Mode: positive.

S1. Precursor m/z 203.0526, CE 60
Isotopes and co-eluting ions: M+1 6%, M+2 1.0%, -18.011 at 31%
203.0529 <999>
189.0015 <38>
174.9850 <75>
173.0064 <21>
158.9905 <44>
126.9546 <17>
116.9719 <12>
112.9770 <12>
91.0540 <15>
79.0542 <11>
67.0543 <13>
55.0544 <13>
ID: Likely formula C6H12O6 ([M+Na]+, ion C6H12NaO6+). RT 3.9 min.

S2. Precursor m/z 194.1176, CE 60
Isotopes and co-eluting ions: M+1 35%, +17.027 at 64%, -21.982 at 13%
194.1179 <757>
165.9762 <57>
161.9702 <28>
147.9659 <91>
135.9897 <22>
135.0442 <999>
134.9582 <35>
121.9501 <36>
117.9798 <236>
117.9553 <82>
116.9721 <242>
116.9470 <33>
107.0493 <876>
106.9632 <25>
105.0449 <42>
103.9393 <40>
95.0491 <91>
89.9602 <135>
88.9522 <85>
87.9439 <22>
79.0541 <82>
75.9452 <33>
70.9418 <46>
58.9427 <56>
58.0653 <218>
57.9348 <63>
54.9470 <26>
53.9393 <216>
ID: Losses from the precursor: C3H9N to 135.0442. RT 3.9 min.

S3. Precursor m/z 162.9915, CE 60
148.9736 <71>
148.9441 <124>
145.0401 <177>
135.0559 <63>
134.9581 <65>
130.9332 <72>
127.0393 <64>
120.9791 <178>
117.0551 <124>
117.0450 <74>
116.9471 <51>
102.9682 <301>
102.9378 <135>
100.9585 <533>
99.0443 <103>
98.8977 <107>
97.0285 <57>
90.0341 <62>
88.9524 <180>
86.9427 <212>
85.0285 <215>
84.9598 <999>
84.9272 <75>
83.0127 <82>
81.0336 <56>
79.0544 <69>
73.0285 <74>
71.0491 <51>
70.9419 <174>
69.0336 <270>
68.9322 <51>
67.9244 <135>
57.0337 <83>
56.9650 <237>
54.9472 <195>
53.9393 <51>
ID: Likely inorganic or metal-containing ion. The spectrum may be mixed. RT 3.9 min.

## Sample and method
MS platform: Thermo Q Exactive Orbitrap
Material: cytokinin standard mix
Run type: standard
Method: positive mode, data-dependent top5 MS2
This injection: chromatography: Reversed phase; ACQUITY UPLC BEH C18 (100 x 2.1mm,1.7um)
Title: Metabolomics analysis of Cormus domestica (L.) fruits and the valorisation of an ethnobotanical heritage of culinary and medicinal uses in Italy
